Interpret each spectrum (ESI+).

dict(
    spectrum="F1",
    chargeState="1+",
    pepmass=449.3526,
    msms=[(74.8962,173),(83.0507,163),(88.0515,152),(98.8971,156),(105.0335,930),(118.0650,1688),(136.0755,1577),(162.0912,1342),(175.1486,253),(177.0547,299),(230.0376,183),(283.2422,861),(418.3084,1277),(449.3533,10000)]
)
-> Ranked ion formulas (unconfirmed): C30H45N2O+ (62% of fragment height). The first would be C30H44N2O as [M+H]+. Assuming C30H45N2O+: peaks explained: 283.2422 C21H31+, 175.1486 C13H19+, 162.0912 C10H12NO+, 136.0755 C8H10NO+, 118.0650 C8H8N+, 105.0335 C7H5O+. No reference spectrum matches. Elutes at 398 s.

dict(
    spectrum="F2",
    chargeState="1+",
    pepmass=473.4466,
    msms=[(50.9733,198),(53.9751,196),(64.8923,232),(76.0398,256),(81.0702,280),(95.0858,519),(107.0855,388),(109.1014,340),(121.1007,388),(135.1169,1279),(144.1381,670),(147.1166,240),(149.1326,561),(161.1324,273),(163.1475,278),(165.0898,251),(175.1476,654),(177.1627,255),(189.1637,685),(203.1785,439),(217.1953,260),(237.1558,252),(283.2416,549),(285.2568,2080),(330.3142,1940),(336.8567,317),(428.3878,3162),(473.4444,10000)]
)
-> Best ion formula, uncertain: C31H57N2O+. Elutes at 398 s.
Peak assignments: 81.0702 = C6H9+; 95.0858 = C7H11+; 107.0855 = C8H11+; 109.1014 = C8H13+; 121.1007 = C9H13+; 135.1169 = C10H15+; 144.1381 = C8H18NO+; 147.1166 = C11H15+; 149.1326 = C11H17+; 161.1324 = C12H17+; 163.1475 = C12H19+; 175.1476 = C13H19+; 189.1637 = C14H21+; 203.1785 = C15H23+; 217.1953 = C16H25+; 285.2568 = C21H33+; 428.3878 = C29H50NO+ loss of C2H7N; 473.4444 = C31H57N2O+ (precursor)

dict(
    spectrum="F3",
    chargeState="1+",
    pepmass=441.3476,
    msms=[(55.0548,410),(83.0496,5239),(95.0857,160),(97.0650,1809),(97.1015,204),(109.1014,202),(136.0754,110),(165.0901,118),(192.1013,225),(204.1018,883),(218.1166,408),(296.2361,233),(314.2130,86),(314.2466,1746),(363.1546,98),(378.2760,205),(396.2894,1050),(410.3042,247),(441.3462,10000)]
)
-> Ion C28H45N2O2+, likely [M+H]+ of C28H44N2O2; structure open. Class: Steroids and steroid derivatives. Elutes at 397 s.
Structure candidates for C28H44N2O2 [M+H]+, most likely first: Pachysamine M, CC(C)=CC(=O)NC1=CCC2(C)C(CCC3C2CCC2(C)C3CCC2C(C)N(C)C)C1=O: 0.17; CC=C(C)C(=O)NC1=CCC2(C)C(CCC3C2CCC2(C)C3CCC2C(C)N(C)C)C1=O: 0.16; none of these: 0.67
Peak assignments: 55.0548 = C4H7+; 83.0496 = C5H7O+; 97.0650 = C6H9O+; 192.1013 = C11H14NO2+; 204.1018 = C12H14NO2+; 218.1166 = C13H16NO2+; 396.2894 = C26H38NO2+ loss of C2H7N; 410.3042 = C27H40NO2+ loss of CH5N; 441.3462 = C28H45N2O2+ (precursor)

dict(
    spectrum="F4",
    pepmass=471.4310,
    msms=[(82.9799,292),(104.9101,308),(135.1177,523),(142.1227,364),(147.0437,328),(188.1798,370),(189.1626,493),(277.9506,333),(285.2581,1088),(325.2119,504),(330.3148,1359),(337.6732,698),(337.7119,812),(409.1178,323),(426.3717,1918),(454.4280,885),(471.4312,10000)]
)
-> Best ion formula, uncertain: C31H55N2O+. A better scan would help confirm this. Elutes at 398 s.
Structure candidates for C31H54N2O [M+H]+, most likely first: CC(=CC(=O)N(C)C1CCC2(C)C(CCC3C2CCC2(C)C3CCC2C(C)N(C)C)C1)C(C)C: 0.20; none of these: 0.80
Peak assignments: 135.1177 = C10H15+; 142.1227 = C8H16NO+; 285.2581 = C21H33+; 330.3148 = C23H40N+; 426.3717 = C29H48NO+ loss of C2H7N; 454.4280 = C31H54N2+•; 471.4312 = C31H55N2O+ (precursor)

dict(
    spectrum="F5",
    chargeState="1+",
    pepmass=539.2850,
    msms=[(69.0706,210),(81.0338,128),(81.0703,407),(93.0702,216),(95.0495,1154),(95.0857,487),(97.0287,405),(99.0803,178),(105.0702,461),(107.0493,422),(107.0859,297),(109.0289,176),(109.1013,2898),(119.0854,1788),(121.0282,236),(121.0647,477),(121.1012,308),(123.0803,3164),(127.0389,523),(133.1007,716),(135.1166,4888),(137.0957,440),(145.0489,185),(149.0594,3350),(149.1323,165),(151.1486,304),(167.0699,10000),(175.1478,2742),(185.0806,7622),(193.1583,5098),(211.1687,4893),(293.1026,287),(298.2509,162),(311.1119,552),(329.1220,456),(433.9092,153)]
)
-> Ranked ion formulas (unconfirmed): C28H43O10+ (100% of fragment height). Assuming C28H43O10+: assigned ions: 329.1220 C15H21O8+, 311.1119 C15H19O7+, 211.1687 C13H23O2+, 193.1583 C13H21O+, 185.0806 C9H13O4+, 175.1478 C13H19+, 167.0699 C9H11O3+, 149.0594 C9H9O2+, 137.0957 C9H13O+, 135.1166 C10H15+, 133.1007 C10H13+, 127.0389 C6H7O3+, 123.0803 C8H11O+, 121.0647 C8H9O+, 119.0854 C9H11+, 109.1013 C8H13+, 107.0493 C7H7O+, 105.0702 C8H9+, 97.0287 C5H5O2+, 95.0857 C7H11+, 95.0495 C6H7O+, 81.0703 C6H9+. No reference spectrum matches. Elutes at 398 s.

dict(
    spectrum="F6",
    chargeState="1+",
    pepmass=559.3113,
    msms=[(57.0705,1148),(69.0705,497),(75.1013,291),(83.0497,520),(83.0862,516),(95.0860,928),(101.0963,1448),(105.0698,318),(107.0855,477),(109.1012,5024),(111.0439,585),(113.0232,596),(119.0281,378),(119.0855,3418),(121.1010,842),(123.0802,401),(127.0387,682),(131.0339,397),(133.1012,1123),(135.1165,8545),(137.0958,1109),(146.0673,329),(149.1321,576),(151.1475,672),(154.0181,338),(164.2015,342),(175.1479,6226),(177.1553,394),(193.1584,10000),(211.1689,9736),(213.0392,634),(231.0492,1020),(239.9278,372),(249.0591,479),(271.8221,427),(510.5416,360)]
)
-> Ion C28H47O11+, likely [M+H]+ of C28H46O11; structure open. Another ion of the same compound would help confirm this. Elutes at 397 s.
Peak assignments: 57.0705 = C4H9+; 69.0705 = C5H9+; 83.0497 = C5H7O+; 83.0862 = C6H11+; 95.0860 = C7H11+; 101.0963 = C6H13O+; 107.0855 = C8H11+; 109.1012 = C8H13+; 111.0439 = C6H7O2+; 113.0232 = C5H5O3+; 119.0855 = C9H11+; 121.1010 = C9H13+; 123.0802 = C8H11O+; 127.0387 = C6H7O3+; 133.1012 = C10H13+; 135.1165 = C10H15+; 137.0958 = C9H13O+; 149.1321 = C11H17+; 151.1475 = C11H19+; 175.1479 = C13H19+; 193.1584 = C13H21O+; 211.1689 = C13H23O2+; 213.0392 = C9H9O6+; 231.0492 = C9H11O7+

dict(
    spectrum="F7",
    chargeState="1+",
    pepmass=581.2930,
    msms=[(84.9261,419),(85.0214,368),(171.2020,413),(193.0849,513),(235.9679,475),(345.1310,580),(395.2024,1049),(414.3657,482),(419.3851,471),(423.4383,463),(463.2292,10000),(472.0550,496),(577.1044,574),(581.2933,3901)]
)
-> Ion C28H46NaO11+, likely [M+Na]+ of C28H46O11; structure open. A better scan would help confirm this. Elutes at 400 s.
Peak assignments: 193.0849 = C11H13O3+; 345.1310 = C17H22NaO6+; 463.2292 = C23H36NaO8+; 581.2933 = C28H46NaO11+ (precursor)

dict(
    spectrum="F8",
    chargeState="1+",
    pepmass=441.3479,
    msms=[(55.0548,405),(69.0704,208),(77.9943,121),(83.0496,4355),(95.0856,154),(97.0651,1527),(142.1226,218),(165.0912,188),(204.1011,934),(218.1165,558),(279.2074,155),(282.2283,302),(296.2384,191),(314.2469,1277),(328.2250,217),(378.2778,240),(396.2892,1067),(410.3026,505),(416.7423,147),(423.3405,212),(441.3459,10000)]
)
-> Ion C28H45N2O2+, likely [M+H]+ of C28H44N2O2; structure open. Class: Steroids and steroid derivatives. Elutes at 401 s.
Structure candidates for C28H44N2O2 [M+H]+, most likely first: Pachysamine M, CC(C)=CC(=O)NC1=CCC2(C)C(CCC3C2CCC2(C)C3CCC2C(C)N(C)C)C1=O: 0.17; CC=C(C)C(=O)NC1=CCC2(C)C(CCC3C2CCC2(C)C3CCC2C(C)N(C)C)C1=O: 0.16; none of these: 0.67
Peak assignments: 55.0548 = C4H7+; 69.0704 = C5H9+; 83.0496 = C5H7O+; 97.0651 = C6H9O+; 142.1226 = C8H16NO+; 165.0912 = C10H13O2+; 204.1011 = C12H14NO2+; 218.1165 = C13H16NO2+; 314.2469 = C21H32NO+; 396.2892 = C26H38NO2+ loss of C2H7N; 441.3459 = C28H45N2O2+ (precursor)

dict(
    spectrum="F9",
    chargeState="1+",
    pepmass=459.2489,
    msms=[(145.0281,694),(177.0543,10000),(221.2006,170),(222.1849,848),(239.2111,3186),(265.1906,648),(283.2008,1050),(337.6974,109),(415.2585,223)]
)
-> Ion C25H35N2O6+, likely [M+H]+ of C25H34N2O6; structure open. Elutes at 397 s.
Peak assignments: 145.0281 = C9H5O2+; 177.0543 = C10H9O3+; 222.1849 = C14H24NO+; 239.2111 = C14H27N2O+; 265.1906 = C15H25N2O2+; 283.2008 = C15H27N2O3+

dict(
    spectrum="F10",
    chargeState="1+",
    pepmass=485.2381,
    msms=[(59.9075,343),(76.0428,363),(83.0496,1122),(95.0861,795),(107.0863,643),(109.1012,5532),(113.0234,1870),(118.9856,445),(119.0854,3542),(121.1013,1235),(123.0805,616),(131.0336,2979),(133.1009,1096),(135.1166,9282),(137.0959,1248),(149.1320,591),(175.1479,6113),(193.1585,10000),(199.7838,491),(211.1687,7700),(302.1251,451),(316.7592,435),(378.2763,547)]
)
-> Best ion formula, uncertain: C24H37O10+. Elutes at 399 s.
Peak assignments: 83.0496 = C5H7O+; 95.0861 = C7H11+; 107.0863 = C8H11+; 109.1012 = C8H13+; 113.0234 = C5H5O3+; 119.0854 = C9H11+; 121.1013 = C9H13+; 123.0805 = C8H11O+; 131.0336 = C5H7O4+; 133.1009 = C10H13+; 135.1166 = C10H15+; 137.0959 = C9H13O+; 149.1320 = C11H17+; 175.1479 = C13H19+; 193.1585 = C13H21O+; 211.1687 = C13H23O2+

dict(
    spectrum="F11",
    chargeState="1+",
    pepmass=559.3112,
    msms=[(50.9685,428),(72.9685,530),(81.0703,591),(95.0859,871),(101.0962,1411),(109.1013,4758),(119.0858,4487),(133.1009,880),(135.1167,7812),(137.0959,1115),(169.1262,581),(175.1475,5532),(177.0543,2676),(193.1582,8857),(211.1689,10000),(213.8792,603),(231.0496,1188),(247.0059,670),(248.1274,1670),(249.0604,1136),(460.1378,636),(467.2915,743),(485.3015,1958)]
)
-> Ion C28H47O11+, likely [M+H]+ of C28H46O11; structure open. Another ion of the same compound would help confirm this. Elutes at 400 s.
Peak assignments: 81.0703 = C6H9+; 95.0859 = C7H11+; 101.0962 = C6H13O+; 109.1013 = C8H13+; 119.0858 = C9H11+; 133.1009 = C10H13+; 135.1167 = C10H15+; 137.0959 = C9H13O+; 175.1475 = C13H19+; 177.0543 = C10H9O3+; 193.1582 = C13H21O+; 211.1689 = C13H23O2+; 231.0496 = C9H11O7+; 249.0604 = C9H13O8+

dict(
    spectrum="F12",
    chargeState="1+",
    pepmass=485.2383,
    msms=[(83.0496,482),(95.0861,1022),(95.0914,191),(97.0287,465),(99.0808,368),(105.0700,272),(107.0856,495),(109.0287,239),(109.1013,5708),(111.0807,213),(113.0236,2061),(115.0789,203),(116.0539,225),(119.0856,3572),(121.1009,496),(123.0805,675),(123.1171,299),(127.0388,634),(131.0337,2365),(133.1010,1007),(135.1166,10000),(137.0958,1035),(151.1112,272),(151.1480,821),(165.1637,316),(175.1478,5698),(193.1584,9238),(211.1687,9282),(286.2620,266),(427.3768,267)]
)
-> Best ion formula, uncertain: C24H37O10+. Elutes at 397 s.
Peak assignments: 83.0496 = C5H7O+; 95.0861 = C7H11+; 97.0287 = C5H5O2+; 107.0856 = C8H11+; 109.1013 = C8H13+; 113.0236 = C5H5O3+; 119.0856 = C9H11+; 121.1009 = C9H13+; 123.0805 = C8H11O+; 127.0388 = C6H7O3+; 131.0337 = C5H7O4+; 133.1010 = C10H13+; 135.1166 = C10H15+; 137.0958 = C9H13O+; 151.1480 = C11H19+; 175.1478 = C13H19+; 193.1584 = C13H21O+; 211.1687 = C13H23O2+

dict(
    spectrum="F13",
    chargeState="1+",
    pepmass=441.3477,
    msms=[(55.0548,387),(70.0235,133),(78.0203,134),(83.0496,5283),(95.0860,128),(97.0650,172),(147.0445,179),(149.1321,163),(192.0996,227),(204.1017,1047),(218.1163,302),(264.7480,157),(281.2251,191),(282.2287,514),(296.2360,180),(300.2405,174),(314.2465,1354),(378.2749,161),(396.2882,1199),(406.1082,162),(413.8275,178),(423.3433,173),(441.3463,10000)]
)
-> Ion C28H45N2O2+, likely [M+H]+ of C28H44N2O2; structure open. Class: Steroids and steroid derivatives. Elutes at 399 s.
Structure candidates for C28H44N2O2 [M+H]+, most likely first: Pachysamine M, CC(C)=CC(=O)NC1=CCC2(C)C(CCC3C2CCC2(C)C3CCC2C(C)N(C)C)C1=O: 0.17; CC=C(C)C(=O)NC1=CCC2(C)C(CCC3C2CCC2(C)C3CCC2C(C)N(C)C)C1=O: 0.16; none of these: 0.67
Peak assignments: 55.0548 = C4H7+; 83.0496 = C5H7O+; 204.1017 = C12H14NO2+; 441.3463 = C28H45N2O2+ (precursor)

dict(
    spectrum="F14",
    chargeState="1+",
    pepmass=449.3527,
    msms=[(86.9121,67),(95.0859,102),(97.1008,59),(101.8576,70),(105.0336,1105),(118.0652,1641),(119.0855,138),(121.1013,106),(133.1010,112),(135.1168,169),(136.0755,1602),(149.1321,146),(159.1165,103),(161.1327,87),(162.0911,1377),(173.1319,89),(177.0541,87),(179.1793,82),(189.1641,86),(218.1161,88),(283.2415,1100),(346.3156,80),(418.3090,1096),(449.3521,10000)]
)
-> Fragments with one fitting formula: 173.1319 C13H17+, 161.1327 C12H17+, 159.1165 C12H15+, 149.1321 C11H17+, 136.0755 C8H10NO+, 135.1168 C10H15+, 133.1010 C10H13+, 121.1013 C9H13+, 119.0855 C9H11+, 118.0652 C8H8N+, 95.0859 C7H11+. Often a marker: 136.0755 (tyrosine immonium); isomers are possible. Ranked ion formulas (unconfirmed): C30H45N2O+ (92% of fragment height). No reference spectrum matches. Elutes at 397 s.

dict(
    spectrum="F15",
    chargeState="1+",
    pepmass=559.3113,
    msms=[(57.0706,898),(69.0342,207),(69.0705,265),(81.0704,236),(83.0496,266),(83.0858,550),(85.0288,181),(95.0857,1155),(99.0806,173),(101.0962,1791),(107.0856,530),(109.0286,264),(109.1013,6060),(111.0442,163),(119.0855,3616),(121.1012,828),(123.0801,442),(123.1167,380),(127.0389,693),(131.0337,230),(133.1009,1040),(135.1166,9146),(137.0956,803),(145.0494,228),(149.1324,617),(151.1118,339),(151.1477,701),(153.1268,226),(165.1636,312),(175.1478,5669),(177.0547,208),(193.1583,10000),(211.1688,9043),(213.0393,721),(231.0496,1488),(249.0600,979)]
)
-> Best ion formula, uncertain: C28H47O11+. Another ion of the same compound would help confirm this. Elutes at 399 s.
Peak assignments: 57.0706 = C4H9+; 83.0858 = C6H11+; 95.0857 = C7H11+; 101.0962 = C6H13O+; 107.0856 = C8H11+; 109.1013 = C8H13+; 119.0855 = C9H11+; 121.1012 = C9H13+; 123.0801 = C8H11O+; 127.0389 = C6H7O3+; 133.1009 = C10H13+; 135.1166 = C10H15+; 137.0956 = C9H13O+; 149.1324 = C11H17+; 151.1477 = C11H19+; 175.1478 = C13H19+; 193.1583 = C13H21O+; 211.1688 = C13H23O2+; 213.0393 = C9H9O6+; 231.0496 = C9H11O7+; 249.0600 = C9H13O8+

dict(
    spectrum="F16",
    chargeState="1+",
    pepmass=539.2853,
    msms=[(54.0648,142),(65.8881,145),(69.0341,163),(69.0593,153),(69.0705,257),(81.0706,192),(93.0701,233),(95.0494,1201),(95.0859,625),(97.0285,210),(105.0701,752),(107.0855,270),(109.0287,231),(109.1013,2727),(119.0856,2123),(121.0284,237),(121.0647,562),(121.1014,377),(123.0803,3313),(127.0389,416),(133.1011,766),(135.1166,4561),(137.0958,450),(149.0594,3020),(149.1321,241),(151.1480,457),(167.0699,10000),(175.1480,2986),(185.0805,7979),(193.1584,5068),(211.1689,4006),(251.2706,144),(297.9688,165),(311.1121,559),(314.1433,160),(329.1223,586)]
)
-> Fragments with one fitting formula: 135.1166 C10H15+, 133.1011 C10H13+, 123.0803 C8H11O+, 121.0647 C8H9O+, 119.0856 C9H11+, 109.1013 C8H13+, 105.0701 C8H9+, 95.0859 C7H11+, 95.0494 C6H7O+. Ranked ion formulas (unconfirmed): C28H43O10+ (100% of fragment height). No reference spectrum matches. Elutes at 399 s.

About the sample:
Organism: Sarcococca ruscifolia
Mass spectrometer: Orbitrap Fusion
Material: stem
Setting: botanical garden, adult live plants
Study: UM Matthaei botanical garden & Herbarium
Keywords: Plant peptides
